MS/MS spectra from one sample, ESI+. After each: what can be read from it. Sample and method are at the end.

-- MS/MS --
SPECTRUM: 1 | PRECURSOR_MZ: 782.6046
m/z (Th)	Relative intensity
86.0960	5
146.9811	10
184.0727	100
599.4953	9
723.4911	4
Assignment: Tentative composition C45H85NO7P+.

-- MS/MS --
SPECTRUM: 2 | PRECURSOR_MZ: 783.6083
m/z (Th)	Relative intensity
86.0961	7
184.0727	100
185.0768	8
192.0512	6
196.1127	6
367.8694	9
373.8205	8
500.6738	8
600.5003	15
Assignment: Tentative composition C45H85NO7P+.

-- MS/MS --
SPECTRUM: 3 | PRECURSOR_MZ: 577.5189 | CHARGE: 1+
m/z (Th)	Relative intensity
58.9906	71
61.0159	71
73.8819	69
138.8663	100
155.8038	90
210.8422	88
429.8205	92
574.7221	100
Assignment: Reads as inorganic or metal-containing ion. Confidence 0.65.

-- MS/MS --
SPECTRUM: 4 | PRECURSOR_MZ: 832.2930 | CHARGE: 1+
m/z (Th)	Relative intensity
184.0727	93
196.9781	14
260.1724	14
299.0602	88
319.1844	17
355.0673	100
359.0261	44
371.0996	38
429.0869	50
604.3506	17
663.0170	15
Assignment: Reads as siloxane background ion. Confidence 0.95.

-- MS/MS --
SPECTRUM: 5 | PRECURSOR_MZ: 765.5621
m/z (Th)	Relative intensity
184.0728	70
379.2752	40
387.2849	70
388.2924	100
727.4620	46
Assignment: Ion formula C44H79NO7P+; adduct and structure open. The selected precursor is its M+1 isotope peak.

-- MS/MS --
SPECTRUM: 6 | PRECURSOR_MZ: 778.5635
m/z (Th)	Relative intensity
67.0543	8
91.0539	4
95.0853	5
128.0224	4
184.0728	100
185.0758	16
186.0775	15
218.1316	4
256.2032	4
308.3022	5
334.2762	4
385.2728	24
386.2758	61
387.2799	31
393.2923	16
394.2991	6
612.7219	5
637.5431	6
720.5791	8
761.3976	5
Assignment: Tentative composition C45H79NO7P+. The selected precursor is its M+2 isotope peak. Confidence 0.58.

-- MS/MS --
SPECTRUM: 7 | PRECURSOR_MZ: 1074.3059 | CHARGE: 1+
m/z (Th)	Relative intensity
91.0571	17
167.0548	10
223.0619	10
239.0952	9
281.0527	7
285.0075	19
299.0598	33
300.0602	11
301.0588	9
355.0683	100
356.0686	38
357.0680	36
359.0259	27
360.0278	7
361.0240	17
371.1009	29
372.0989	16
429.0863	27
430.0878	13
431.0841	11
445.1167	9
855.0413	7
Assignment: Reads as siloxane background ion. Confidence 0.95.

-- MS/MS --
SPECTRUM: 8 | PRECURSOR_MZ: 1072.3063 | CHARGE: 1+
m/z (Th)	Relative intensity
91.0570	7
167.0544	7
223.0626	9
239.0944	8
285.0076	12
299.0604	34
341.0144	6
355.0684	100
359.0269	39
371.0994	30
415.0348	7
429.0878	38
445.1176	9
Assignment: Reads as siloxane background ion. Confidence 0.95.

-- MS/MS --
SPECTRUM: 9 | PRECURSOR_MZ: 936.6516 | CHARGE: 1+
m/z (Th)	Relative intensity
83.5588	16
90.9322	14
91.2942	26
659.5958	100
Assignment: Tentative composition C49H95NO13P+. A better scan would help confirm this. Confidence 0.72.

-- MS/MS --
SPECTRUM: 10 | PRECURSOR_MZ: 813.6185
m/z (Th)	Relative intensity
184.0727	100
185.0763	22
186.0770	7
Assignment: Likely the lipid PC 38:3 (C46H86NO8P, [M+H]+). The selected precursor is its M+1 isotope peak. Confidence 0.83.

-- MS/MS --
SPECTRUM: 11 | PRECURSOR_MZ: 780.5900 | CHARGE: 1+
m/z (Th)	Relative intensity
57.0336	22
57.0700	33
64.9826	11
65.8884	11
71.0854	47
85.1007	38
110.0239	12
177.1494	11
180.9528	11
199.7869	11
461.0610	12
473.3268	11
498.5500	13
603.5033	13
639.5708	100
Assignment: Mass differences fit C2H8NO4P to 639.5708. C45H83NO7P+; most likely C45H82NO7P as [M+H]+. No structure assigned. Confidence 0.86.

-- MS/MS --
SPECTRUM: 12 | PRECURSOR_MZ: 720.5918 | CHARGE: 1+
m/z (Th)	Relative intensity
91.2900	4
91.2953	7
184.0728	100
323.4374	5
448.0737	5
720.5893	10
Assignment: A weak lead: PC O-32:0, C40H82NO7P, [M+H]+. A better scan would help confirm this. Confidence 0.70.

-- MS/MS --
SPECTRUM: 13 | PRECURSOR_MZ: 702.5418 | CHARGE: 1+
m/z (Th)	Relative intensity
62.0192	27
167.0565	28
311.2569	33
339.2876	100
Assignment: Tentative composition C39H77NO7P+. Confidence 0.82.

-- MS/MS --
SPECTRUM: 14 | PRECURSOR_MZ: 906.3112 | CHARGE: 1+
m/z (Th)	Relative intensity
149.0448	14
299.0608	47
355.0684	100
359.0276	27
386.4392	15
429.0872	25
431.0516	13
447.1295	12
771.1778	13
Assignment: Reads as siloxane background ion. Confidence 0.95.

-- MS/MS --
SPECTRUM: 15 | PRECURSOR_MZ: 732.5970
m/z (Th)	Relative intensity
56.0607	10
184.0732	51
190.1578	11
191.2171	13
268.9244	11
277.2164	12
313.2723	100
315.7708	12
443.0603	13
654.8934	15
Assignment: Tentative formulas, best first: C41H82NO9+, score 0.39.

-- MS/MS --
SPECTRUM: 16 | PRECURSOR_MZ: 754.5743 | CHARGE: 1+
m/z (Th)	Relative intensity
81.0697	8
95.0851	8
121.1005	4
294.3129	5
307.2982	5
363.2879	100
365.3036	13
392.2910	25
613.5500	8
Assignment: A weak lead: PE O-38:4, C43H80NO7P, [M+H]+. Confidence 0.62.

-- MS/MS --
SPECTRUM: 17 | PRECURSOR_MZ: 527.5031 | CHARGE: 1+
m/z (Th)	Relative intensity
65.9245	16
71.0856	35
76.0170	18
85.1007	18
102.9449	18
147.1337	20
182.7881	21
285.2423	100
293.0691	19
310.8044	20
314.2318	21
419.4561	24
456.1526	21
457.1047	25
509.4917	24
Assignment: Mass differences fit H2O to 509.4917. Ion formula C33H67O4+; adduct and structure open. Some main peaks are unassigned, so the spectrum may be mixed.

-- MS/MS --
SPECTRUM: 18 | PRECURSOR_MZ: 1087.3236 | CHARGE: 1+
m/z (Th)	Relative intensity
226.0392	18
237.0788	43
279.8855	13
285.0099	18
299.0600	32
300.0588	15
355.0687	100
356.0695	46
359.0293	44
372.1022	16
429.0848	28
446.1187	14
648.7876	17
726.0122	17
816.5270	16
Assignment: Reads as siloxane background ion. Confidence 0.95.

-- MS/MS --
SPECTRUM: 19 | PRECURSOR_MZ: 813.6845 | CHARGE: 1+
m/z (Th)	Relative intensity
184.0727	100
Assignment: [M+H]+ of SM 42:2;O2, C47H93N2O6P. Confidence 0.99.

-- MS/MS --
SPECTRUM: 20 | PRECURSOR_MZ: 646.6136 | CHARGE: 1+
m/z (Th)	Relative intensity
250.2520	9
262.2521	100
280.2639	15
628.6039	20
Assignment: Tentative formulas, best first: C42H80NO3+, score 0.86. The first would be C42H79NO3 as [M+H]+. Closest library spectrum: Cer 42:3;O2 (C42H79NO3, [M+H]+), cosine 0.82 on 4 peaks; too weak to name it.

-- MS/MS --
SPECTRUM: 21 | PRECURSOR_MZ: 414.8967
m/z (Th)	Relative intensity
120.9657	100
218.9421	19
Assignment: Reads as inorganic or metal-containing ion. Confidence 0.65.

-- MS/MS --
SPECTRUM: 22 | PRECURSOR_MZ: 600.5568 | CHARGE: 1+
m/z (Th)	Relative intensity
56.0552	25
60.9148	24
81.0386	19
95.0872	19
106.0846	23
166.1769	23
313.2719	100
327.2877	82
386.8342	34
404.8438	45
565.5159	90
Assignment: Ion formula C36H74NO5+; adduct and structure open. Class: Glycerolipids. A better scan would help confirm this. Confidence 0.92.

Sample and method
Organism or sample type: Homo sapiens
Acquired on: Thermo Q Exactive Orbitrap
Genotype: empty vector control
Strain: CWR22res
Extract: butanol-methanol 1:1
Material: prostate cancer cells
Sample: chromatography: Reversed phase; Acquity CSH C18 (100 x 2.1mm, 1.7um); condition: CWR22res_EV
Project: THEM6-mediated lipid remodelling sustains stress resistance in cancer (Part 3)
